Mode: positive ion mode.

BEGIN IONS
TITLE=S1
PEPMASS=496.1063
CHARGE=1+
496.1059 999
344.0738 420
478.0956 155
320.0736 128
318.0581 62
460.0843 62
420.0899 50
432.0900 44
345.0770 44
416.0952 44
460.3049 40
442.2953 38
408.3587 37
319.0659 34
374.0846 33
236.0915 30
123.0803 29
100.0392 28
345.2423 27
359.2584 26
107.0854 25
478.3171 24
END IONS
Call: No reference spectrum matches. Candidate ion formulas, none certain: C25H22NO8S+ (76% of fragment height). Precursor loses H2O to 478.0956, 2 H2O to 460.0843, CH2O2 + H2O to 432.0900, C6H8O6 to 320.0736. Small ions: 123.0803 C8H11O+, 107.0854 C8H11+, 100.0392 C4H6NO2+. Observed at 4.5 min.

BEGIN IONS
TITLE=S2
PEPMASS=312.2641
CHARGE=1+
312.2643 999 C17H34N3O2+ (precursor)
242.2113 199 C14H28NO2+ loss of C3H6N2
281.2221 176 C16H29N2O2+ loss of CH5N
224.2008 51 C14H26NO+ loss of C3H8N2O
282.2255 15
243.2148 15
263.2116 12 C16H27N2O+ loss of CH7NO
END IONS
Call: Ion formula probably C17H34N3O2+. Observed at 4.8 min.

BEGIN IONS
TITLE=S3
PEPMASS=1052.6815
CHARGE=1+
1009.6759 999 C48H89N12O11+ loss of HNCO
1052.6826 597 C49H90N13O12+ (precursor)
1035.6532 323 C49H87N12O12+ loss of NH3
1010.6772 216
991.6622 208
1034.6677 131
1017.6421 109 C49H85N12O11+ loss of H2O + NH3
794.5493 104
1036.6576 89
129.1020 87 C6H13N2O+
1008.6887 73
242.1868 66 C12H24N3O2+
537.3391 64
992.6659 62
1007.6636 61 C48H87N12O11+ loss of CH3NO
620.3758 59
598.3923 52
612.4113 49 C34H54N5O5+
1023.3999 47
370.2935 46
865.5494 45 C41H73N10O10+
496.3480 44
END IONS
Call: Ion formula probably C49H90N13O12+. Observed at 4.7 min.

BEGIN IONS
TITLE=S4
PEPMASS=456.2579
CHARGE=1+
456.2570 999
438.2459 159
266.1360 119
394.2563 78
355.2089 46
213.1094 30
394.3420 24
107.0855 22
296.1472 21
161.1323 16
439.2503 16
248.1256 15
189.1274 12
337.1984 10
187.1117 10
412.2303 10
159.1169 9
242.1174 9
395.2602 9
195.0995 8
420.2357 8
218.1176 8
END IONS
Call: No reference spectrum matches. No formula scored well. Small ions: 161.1323 C12H17+, 159.1169 C12H15+, 107.0855 C8H11+. Observed at 4.5 min.

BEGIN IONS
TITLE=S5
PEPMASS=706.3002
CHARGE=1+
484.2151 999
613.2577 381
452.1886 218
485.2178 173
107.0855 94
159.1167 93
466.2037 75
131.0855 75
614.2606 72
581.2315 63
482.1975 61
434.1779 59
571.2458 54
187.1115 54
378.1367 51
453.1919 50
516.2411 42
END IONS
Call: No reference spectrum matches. Candidate ion formulas, none certain: C34H48N3O11S+ (100% of fragment height); C28H49N3NaO16+ (96% of fragment height). Small ions: 159.1167 C12H15+, 131.0855 C10H11+, 107.0855 C8H11+. Observed at 4.7 min.

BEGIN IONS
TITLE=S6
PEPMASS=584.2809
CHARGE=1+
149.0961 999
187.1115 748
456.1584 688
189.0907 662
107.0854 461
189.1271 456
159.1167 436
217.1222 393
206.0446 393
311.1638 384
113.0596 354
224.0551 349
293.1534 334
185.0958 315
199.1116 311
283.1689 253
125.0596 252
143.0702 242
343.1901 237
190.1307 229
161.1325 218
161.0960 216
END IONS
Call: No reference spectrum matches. No formula scored well. Small ions: 161.1325 C12H17+, 159.1167 C12H15+, 149.0961 C10H13O+, 143.0702 C7H11O3+, 125.0596 C7H9O2+, 113.0596 C6H9O2+, 107.0854 C8H11+. Observed at 4.6 min.

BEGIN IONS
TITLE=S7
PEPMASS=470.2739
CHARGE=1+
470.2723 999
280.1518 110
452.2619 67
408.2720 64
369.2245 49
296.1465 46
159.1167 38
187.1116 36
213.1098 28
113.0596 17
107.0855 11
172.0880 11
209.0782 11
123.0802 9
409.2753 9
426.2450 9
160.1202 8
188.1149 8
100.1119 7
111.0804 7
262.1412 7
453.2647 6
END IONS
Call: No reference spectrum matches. No formula scored well. Small ions: 159.1167 C12H15+, 123.0802 C8H11O+, 113.0596 C6H9O2+, 111.0804 C7H11O+, 107.0855 C8H11+, 100.1119 C6H14N+. Observed at 4.9 min.

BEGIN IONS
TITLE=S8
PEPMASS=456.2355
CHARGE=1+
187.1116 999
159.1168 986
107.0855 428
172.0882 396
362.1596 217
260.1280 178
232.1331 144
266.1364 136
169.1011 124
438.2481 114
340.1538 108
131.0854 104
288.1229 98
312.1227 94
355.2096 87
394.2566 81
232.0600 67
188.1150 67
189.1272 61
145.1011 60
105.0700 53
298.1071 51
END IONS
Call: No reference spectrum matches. No formula scored well. Small ions: 169.1011 C13H13+, 159.1168 C12H15+, 145.1011 C11H13+, 131.0854 C10H11+, 107.0855 C8H11+, 105.0700 C8H9+. Observed at 4.5 min.

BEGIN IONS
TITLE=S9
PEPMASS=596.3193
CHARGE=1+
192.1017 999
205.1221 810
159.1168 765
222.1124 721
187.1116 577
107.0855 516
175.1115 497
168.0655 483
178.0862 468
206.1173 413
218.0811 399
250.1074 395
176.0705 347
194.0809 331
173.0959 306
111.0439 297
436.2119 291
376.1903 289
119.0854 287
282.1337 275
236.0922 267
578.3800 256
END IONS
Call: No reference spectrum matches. Candidate ion formulas, none certain: C34H46NO8+ (100% of fragment height). Small ions: 168.0655 C8H10NO3+, 159.1168 C12H15+, 119.0854 C9H11+, 111.0439 C6H7O2+, 107.0855 C8H11+. Observed at 4.7 min.

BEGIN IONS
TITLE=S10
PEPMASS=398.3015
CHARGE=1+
398.3011 999 C21H40N3O4+ (precursor)
282.2538 256 C16H32N3O+
247.1690 78
324.2531 25 C19H34NO3+ loss of C2H6N2O
283.2570 25
342.2630 19 C19H36NO4+ loss of C2H4N2
191.1066 19 C12H15O2+
205.1587 14 C14H21O+
160.0756 11 C10H10NO+
209.0780 11
END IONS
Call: Ion formula probably C21H40N3O4+. Observed at 4.4 min.

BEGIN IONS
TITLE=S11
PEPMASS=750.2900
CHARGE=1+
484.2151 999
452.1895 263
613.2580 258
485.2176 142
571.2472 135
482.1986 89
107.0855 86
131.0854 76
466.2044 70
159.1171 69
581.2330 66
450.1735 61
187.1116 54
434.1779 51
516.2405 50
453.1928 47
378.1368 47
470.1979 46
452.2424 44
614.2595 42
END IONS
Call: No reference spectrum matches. Candidate ion formulas, none certain: C29H49N3NaO18+ (100% of fragment height). Small ions: 159.1171 C12H15+, 131.0854 C10H11+, 107.0855 C8H11+. Observed at 4.5 min.

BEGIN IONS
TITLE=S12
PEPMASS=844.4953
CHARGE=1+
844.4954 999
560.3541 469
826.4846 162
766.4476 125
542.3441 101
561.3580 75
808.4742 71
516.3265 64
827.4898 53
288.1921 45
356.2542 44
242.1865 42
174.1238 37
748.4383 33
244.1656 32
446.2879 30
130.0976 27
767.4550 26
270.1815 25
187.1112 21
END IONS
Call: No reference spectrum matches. No formula scored well. Precursor loses H2O to 826.4846, 2 H2O to 808.4742, C6H6 to 766.4476. Small ions: 174.1238 C7H16N3O2+, 130.0976 C5H12N3O+. Observed at 4.8 min.

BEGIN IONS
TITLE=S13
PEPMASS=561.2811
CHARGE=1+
159.1167 999 C12H15+
187.1116 963 C13H15O+
436.2115 903 C26H30NO5+
418.2010 698 C26H28NO4+
232.1330 440 C14H18NO2+
107.0854 325 C8H11+
388.1905 268
215.0699 264 C13H11O3+
185.0596 236 C12H9O2+
172.0881 225 C12H12O+•
161.1324 190 C12H17+
300.1228 170 C17H18NO4+
312.1225 162 C18H18NO4+
282.1122 149 C17H16NO3+
328.1177 136 C18H18NO5+
437.2148 135
390.2057 133
131.0854 132 C10H11+
281.1646 113 C18H21N2O+
406.2008 111
175.0754 109 C11H11O2+
374.1591 102 C20H24NO6+
END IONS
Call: [M+H]+ of C29H40N2O9; best candidate, uncertain: Geldanamycin, COC1=C2CC(C)CC(OC)C(O)C(C)C=C(C)C(OC(N)=O)C(OC)C=CC=C(C)C(=O)NC(=CC1=O)C2=O. Observed at 4.4 min.
Ranked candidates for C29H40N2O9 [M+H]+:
  Geldanamycin, COC1=C2CC(C)CC(OC)C(O)C(C)C=C(C)C(OC(N)=O)C(OC)C=CC=C(C)C(=O)NC(=CC1=O)C2=O, p=57%
  not listed, p=43%

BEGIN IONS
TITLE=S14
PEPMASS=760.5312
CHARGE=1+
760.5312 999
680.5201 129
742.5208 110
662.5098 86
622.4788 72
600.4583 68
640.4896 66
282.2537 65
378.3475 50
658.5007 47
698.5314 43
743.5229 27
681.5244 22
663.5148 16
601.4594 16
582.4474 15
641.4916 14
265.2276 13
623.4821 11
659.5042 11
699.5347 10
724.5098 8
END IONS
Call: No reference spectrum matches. No formula scored well. Precursor loses H2O to 742.5208. Observed at 4.9 min.

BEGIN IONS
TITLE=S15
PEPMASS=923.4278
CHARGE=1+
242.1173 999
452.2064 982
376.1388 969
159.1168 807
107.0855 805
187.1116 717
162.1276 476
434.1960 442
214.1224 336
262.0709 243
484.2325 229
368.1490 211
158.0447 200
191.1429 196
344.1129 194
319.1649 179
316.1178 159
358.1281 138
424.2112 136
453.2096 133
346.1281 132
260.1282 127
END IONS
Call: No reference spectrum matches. No formula scored well. Small ions: 162.1276 C11H16N+, 159.1168 C12H15+, 158.0447 C6H8NO4+, 107.0855 C8H11+. Observed at 4.9 min.

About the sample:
Source: Streptomyces sp.
Instrument: Q Exactive
Study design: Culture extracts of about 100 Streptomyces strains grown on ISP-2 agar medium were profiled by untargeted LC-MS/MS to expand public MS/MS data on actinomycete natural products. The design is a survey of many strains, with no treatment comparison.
Extract: methanol
Method: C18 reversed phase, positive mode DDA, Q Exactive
Time: 14 days
Medium: ISP-2 agar
Material: culture extract
Title: 100 actinobacteria strains in ISP-2 media
MassIVE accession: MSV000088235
